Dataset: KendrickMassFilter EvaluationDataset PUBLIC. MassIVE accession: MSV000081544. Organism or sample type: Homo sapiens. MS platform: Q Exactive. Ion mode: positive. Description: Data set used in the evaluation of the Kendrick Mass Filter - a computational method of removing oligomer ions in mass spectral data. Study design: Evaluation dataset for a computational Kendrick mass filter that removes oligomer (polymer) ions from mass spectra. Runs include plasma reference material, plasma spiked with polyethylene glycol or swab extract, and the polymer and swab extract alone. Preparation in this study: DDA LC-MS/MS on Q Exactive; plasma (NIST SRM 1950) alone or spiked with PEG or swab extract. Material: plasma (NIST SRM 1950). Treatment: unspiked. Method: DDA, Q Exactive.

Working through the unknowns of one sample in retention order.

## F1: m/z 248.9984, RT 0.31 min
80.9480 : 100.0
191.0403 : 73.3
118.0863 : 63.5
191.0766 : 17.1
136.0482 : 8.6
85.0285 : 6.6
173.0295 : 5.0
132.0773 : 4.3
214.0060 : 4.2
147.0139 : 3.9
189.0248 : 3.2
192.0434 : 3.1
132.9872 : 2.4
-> Unassigned.

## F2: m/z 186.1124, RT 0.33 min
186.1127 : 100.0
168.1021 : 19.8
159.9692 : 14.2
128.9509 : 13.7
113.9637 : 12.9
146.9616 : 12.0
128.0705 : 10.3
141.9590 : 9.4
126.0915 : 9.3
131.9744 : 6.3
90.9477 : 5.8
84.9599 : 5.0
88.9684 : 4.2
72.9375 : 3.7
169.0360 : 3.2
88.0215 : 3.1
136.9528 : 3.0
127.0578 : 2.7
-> Likely formula C9H15NO3 ([M+H]+, ion C9H16NO3+).

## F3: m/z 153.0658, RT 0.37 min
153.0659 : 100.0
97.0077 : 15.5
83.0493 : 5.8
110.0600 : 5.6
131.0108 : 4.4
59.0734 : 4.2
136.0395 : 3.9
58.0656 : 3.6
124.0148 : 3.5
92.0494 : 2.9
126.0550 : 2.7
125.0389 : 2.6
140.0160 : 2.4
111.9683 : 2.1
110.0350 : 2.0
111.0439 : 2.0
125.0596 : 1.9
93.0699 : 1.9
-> Likely formula C7H8N2O2 ([M+H]+, ion C7H9N2O2+).

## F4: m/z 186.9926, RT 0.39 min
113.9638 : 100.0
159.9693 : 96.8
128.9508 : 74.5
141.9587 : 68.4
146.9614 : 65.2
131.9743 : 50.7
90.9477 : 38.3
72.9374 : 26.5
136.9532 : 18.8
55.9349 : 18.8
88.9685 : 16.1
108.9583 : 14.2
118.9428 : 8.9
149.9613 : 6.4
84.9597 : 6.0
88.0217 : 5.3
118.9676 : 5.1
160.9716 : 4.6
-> Likely inorganic or metal-containing ion.

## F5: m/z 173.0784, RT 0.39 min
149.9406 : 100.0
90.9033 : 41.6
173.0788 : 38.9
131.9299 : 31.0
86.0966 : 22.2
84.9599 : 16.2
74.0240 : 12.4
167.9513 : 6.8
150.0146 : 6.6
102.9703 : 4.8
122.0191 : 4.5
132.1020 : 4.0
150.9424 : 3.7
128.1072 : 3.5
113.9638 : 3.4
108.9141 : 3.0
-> No annotation.

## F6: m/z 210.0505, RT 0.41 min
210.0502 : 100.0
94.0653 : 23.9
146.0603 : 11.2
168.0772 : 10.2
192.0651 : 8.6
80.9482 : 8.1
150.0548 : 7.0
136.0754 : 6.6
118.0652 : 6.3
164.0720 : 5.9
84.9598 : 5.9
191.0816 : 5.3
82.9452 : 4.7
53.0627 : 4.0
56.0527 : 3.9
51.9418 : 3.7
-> No confident match or formula.

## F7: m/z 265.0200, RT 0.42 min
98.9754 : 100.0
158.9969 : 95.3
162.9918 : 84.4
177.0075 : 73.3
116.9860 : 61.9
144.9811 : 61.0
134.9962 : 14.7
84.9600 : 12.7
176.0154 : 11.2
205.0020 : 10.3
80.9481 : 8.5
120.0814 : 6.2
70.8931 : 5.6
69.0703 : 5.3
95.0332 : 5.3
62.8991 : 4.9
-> Reads as calcium adduct ion (CaC5H14O8Na+).

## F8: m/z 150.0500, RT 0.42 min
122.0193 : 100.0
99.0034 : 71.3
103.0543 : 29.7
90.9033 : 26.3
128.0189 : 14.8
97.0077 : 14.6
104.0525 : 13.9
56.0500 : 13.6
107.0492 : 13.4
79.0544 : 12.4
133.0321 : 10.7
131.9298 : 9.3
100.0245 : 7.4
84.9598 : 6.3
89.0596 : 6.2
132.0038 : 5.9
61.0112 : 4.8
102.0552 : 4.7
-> Precursor loses C2H4 to 122.0193. Fragments with one fitting formula: 103.0543 C8H7+, 79.0544 C6H7+.
